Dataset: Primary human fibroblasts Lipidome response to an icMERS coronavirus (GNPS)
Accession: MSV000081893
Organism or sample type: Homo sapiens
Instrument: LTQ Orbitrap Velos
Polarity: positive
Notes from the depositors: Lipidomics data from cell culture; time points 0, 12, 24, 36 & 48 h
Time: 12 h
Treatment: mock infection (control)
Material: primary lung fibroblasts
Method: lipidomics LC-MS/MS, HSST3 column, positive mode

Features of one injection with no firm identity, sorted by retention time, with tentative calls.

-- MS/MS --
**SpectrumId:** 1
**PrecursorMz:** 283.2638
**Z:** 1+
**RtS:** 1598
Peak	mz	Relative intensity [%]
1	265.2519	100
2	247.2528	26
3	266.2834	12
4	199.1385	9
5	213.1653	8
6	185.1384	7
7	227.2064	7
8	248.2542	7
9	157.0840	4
Tentatively the lipid FA 18:1 (C18H34O2, [M+H]+).
Annotated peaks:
265.2519: C18H33O+ (loss of H2O)

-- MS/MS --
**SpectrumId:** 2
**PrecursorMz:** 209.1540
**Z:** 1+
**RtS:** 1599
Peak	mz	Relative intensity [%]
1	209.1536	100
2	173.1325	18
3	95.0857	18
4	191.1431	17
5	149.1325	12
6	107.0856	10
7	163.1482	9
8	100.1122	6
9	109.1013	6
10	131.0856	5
C13H21O2+; most likely C13H20O2 as [M+H]+. No structure assigned.
Annotated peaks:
95.0857: C7H11+ (loss of C6H10O2)
107.0856: C8H11+ (loss of C5H10O2)
109.1013: C8H13+ (loss of C5H8O2)
131.0856: C10H11+ (loss of C3H10O2)
149.1325: C11H17+ (loss of C2H4O2)
163.1482: C12H19+ (loss of CH2O2)
173.1325: C13H17+ (loss of 2 H2O)
191.1431: C13H19O+ (loss of H2O)
209.1536: precursor

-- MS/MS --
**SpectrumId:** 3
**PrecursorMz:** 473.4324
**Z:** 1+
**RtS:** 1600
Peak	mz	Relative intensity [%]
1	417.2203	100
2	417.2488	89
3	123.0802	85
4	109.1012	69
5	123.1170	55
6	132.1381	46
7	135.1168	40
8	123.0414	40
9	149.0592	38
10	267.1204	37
Fragments with one fitting formula: 135.1168 C10H15+, 132.1381 C7H18NO+, 123.1170 C9H15+, 109.1012 C8H13+.

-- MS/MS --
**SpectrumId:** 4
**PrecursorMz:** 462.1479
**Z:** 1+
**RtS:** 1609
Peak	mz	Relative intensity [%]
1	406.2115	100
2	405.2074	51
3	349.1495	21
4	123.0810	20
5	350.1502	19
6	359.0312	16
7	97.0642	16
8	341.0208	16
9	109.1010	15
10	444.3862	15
Fragments with one fitting formula: 123.0810 C8H11O+, 109.1010 C8H13+.

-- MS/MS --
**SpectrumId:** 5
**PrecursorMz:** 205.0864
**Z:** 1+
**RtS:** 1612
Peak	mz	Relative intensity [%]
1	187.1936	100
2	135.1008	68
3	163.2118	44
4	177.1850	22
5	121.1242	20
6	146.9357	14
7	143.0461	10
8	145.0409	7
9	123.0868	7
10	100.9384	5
Ion formula C12H13O3+; adduct and structure open. This scan alone may not settle the call. Some main peaks are unassigned, so the spectrum may be mixed.

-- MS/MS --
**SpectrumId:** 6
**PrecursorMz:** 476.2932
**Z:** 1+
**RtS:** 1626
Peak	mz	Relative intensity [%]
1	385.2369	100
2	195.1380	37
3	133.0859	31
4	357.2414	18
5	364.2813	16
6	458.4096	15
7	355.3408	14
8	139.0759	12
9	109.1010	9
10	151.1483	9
Fragments with one fitting formula: 151.1483 C11H19+, 109.1010 C8H13+.

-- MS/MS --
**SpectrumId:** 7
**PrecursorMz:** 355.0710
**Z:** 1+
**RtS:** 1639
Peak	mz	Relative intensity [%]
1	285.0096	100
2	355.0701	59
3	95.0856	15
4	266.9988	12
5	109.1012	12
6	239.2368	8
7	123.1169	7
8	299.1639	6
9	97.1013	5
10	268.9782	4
Reads as siloxane background ion.

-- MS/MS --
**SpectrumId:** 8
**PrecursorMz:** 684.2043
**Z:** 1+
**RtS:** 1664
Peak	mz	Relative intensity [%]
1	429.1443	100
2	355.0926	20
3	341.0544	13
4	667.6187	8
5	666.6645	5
Reads as siloxane background ion. This scan alone may not settle the call.

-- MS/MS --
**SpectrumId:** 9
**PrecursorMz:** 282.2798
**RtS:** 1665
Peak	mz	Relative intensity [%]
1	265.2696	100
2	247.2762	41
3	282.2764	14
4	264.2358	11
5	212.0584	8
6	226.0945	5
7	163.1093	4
Ion formula probably C18H36NO+. Some main peaks are unassigned, so the spectrum may be mixed.

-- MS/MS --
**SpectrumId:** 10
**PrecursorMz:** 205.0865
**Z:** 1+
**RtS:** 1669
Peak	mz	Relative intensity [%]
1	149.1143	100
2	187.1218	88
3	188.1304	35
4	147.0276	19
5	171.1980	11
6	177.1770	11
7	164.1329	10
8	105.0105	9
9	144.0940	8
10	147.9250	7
Ion formula C12H13O3+; adduct and structure open. This scan alone may not settle the call. Some main peaks are unassigned, so the spectrum may be mixed.

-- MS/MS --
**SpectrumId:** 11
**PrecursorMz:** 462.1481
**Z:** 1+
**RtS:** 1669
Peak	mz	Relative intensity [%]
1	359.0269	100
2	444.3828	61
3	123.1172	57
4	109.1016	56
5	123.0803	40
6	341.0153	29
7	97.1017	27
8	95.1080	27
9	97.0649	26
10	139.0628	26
Fragments with one fitting formula: 123.1172 C9H15+, 109.1016 C8H13+, 97.1017 C7H13+.

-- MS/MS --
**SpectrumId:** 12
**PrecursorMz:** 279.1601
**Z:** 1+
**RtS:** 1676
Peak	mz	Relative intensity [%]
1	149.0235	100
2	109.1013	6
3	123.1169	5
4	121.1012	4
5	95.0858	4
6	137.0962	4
C16H23O4+; most likely C16H22O4 as [M+H]+. No structure assigned. Likely class: Benzene and substituted derivatives.
Chance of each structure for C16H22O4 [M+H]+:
Dibutyl phthalate, CCCCOC(=O)c1ccccc1C(=O)OCCCC: 30%
Diisobutyl phthalate, CC(C)COC(=O)c1ccccc1C(=O)OCC(C)C: 7%
MEHP, CCCCC(CC)COC(=O)c1ccccc1C(=O)O: 5%
something else: 58%
Annotated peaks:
95.0858: C7H11+ (loss of C9H12O4)
109.1013: C8H13+ (loss of C8H10O4)
121.1012: C9H13+ (loss of C7H10O4)
123.1169: C9H15+ (loss of C7H8O4)
137.0962: C9H13O+ (loss of C7H10O3)
149.0235: C8H5O3+ (loss of C8H18O)

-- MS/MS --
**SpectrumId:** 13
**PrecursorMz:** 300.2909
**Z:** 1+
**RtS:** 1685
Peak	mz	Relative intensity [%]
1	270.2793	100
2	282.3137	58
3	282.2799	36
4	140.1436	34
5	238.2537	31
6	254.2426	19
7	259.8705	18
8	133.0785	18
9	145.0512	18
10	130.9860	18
Ion formula C18H38NO2+; adduct and structure open. This scan alone may not settle the call.
Annotated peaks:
140.1436: C9H18N+ (loss of C9H20O2)
238.2537: C16H32N+ (loss of C2H6O2)
270.2793: C17H36NO+ (loss of CH2O)
282.2799: C18H36NO+ (loss of H2O)

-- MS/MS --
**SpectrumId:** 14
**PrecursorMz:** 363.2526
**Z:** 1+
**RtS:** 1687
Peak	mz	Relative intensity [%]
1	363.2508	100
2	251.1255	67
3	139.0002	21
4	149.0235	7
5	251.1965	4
[M+Na]+ of C20H36O4; probably Bis(2-ethylhexyl), CCCCC(CC)COC(=O)C=CC(=O)OCC(CC)CCCC or a near isomer.
Chance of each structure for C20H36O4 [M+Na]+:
Bis(2-ethylhexyl), CCCCC(CC)COC(=O)C=CC(=O)OCC(CC)CCCC: 48%
2-Butenedioic acid (2Z)-, dioctyl ester, CCCCCCCCOC(=O)C=CC(=O)OCCCCCCCC: 7%
bis(6-methylheptyl) (Z)-but-2-enedioate, CC(C)CCCCCOC(=O)C=CC(=O)OCCCCCC(C)C: 3%
something else: 42%
Annotated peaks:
139.0002: C4H4NaO4+
251.1255: C12H20NaO4+ (loss of C8H16)
251.1965: C14H28NaO2+ (loss of C6H8O2)
363.2508: precursor

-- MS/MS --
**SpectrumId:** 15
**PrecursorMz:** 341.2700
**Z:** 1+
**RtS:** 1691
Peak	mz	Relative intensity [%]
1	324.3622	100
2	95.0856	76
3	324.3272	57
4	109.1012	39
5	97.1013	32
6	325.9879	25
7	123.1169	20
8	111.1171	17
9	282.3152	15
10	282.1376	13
Ion formula probably C20H37O4+. This ion alone may not settle the call. Some main peaks are unassigned, so the spectrum may be mixed.

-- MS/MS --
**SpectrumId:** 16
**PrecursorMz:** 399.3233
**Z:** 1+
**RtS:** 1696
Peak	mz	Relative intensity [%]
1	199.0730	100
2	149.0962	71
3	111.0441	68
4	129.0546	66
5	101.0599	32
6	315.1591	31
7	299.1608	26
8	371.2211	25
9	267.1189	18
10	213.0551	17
Not annotated.

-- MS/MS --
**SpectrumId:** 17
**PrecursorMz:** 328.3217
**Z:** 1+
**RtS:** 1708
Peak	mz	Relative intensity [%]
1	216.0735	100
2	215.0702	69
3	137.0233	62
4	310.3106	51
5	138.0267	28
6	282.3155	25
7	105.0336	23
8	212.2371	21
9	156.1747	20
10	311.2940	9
Ion formula C20H42NO2+; adduct and structure open. This scan alone may not settle the call.

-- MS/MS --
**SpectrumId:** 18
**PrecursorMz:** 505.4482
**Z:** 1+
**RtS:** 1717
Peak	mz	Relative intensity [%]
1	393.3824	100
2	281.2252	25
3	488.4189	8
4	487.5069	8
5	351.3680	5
Candidate ion formulas, none certain: C30H57N4O2+ (43% of fragment height). If C30H57N4O2+: main product ions: 488.4189 C30H54N3O2+, 393.3824 C25H49N2O+.

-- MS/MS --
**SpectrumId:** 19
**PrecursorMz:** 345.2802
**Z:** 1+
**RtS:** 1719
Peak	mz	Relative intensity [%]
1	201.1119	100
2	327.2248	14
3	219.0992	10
Ion formula C23H37O2+; adduct and structure open. This scan alone may not settle the call. Some main peaks are unassigned, so the spectrum may be mixed.

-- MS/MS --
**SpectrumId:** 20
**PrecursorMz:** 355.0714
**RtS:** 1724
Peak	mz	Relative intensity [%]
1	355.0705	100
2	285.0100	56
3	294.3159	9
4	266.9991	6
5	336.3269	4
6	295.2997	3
Reads as siloxane background ion.

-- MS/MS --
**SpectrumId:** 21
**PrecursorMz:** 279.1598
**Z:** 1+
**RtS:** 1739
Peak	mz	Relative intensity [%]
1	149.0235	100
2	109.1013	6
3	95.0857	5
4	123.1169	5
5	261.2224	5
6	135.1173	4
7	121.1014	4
C16H23O4+; most likely C16H22O4 as [M+H]+. No structure assigned.
Chance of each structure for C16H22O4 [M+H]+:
Dibutyl phthalate, CCCCOC(=O)c1ccccc1C(=O)OCCCC: 30%
Diisobutyl phthalate, CC(C)COC(=O)c1ccccc1C(=O)OCC(C)C: 7%
MEHP, CCCCC(CC)COC(=O)c1ccccc1C(=O)O: 5%
something else: 58%
Annotated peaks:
95.0857: C7H11+ (loss of C9H12O4)
109.1013: C8H13+ (loss of C8H10O4)
121.1014: C9H13+ (loss of C7H10O4)
123.1169: C9H15+ (loss of C7H8O4)
135.1173: C10H15+ (loss of C6H8O4)
149.0235: C8H5O3+ (loss of C8H18O)

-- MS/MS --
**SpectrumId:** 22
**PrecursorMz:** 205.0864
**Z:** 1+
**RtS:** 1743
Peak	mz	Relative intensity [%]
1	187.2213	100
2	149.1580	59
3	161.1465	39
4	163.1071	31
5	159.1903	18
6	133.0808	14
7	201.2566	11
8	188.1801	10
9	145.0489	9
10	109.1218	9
Ion formula C12H13O3+; adduct and structure open. This scan alone may not settle the call. Some main peaks are unassigned, so the spectrum may be mixed.

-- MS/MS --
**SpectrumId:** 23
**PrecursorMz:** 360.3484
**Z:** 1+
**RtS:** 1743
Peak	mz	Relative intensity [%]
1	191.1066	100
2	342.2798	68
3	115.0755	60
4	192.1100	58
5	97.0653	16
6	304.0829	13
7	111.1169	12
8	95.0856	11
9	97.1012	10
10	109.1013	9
Fragments with one fitting formula: 111.1169 C8H15+, 109.1013 C8H13+, 97.1012 C7H13+, 97.0653 C6H9O+, 95.0856 C7H11+.

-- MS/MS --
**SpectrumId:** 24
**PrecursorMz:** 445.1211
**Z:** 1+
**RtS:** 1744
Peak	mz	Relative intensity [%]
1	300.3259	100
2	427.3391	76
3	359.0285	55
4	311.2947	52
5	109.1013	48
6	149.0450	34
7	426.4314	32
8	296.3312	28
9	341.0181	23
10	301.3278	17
Fragments with one fitting formula: 109.1013 C8H13+.

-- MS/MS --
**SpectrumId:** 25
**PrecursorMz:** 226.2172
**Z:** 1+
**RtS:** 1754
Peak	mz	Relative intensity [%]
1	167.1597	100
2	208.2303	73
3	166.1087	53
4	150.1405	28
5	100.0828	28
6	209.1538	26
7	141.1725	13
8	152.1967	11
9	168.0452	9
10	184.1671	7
Ion formula probably C14H28NO+. This scan alone may not settle the call. Some main peaks are unassigned, so the spectrum may be mixed.

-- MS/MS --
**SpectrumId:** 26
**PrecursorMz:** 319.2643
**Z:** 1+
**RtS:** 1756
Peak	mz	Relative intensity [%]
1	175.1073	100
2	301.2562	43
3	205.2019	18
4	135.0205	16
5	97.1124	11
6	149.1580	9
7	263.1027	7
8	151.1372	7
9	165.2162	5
Ion formula probably C21H35O2+. Some main peaks are unassigned, so the spectrum may be mixed.

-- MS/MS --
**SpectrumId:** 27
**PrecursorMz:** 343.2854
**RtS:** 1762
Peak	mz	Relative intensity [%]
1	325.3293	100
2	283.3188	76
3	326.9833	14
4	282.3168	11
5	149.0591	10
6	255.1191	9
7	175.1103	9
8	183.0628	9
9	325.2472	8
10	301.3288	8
Not annotated.

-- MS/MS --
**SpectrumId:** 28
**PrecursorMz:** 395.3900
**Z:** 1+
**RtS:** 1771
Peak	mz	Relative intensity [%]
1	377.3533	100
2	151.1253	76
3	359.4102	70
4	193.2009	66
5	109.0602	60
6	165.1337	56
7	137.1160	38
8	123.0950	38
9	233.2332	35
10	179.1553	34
Ion formula C26H51O2+; adduct and structure open. This scan alone may not settle the call. Some main peaks are unassigned, so the spectrum may be mixed.

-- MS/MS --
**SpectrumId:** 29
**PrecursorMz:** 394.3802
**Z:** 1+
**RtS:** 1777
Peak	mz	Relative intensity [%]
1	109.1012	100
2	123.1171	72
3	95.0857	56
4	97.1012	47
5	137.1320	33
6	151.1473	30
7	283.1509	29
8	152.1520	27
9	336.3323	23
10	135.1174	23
Fragments with one fitting formula: 137.1320 C10H17+, 135.1174 C10H15+, 123.1171 C9H15+, 109.1012 C8H13+, 97.1012 C7H13+, 95.0857 C7H11+. Candidate ion formulas, none certain: C24H48N3O+ (50% of fragment height).

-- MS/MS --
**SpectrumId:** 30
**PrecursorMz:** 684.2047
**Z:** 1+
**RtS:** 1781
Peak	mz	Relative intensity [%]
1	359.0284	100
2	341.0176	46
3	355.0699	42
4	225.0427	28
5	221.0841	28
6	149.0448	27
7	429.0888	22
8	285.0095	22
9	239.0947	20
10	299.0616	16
Reads as siloxane background ion.

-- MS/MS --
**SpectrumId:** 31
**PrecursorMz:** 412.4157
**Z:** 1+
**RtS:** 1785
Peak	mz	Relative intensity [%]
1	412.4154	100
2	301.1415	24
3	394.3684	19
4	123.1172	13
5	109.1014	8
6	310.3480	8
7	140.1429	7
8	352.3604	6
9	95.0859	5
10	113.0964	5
Ion formula probably C26H54NO2+.

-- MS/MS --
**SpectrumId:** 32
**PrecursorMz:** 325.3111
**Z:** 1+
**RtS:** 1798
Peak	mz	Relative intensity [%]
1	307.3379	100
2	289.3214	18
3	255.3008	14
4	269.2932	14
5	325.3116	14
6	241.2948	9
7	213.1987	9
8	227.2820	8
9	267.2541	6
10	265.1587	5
Ion formula C21H41O2+; adduct and structure open. This scan alone may not settle the call. Some main peaks are unassigned, so the spectrum may be mixed.

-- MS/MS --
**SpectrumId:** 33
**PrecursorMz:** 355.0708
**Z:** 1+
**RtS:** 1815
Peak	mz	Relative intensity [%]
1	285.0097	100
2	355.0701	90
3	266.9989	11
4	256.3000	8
Reads as siloxane background ion.

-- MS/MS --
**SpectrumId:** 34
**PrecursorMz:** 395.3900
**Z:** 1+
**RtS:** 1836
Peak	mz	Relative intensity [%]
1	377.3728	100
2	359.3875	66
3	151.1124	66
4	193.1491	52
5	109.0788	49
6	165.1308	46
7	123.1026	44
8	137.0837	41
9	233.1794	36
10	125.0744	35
Ion formula C26H51O2+; adduct and structure open. This scan alone may not settle the call. Some main peaks are unassigned, so the spectrum may be mixed.
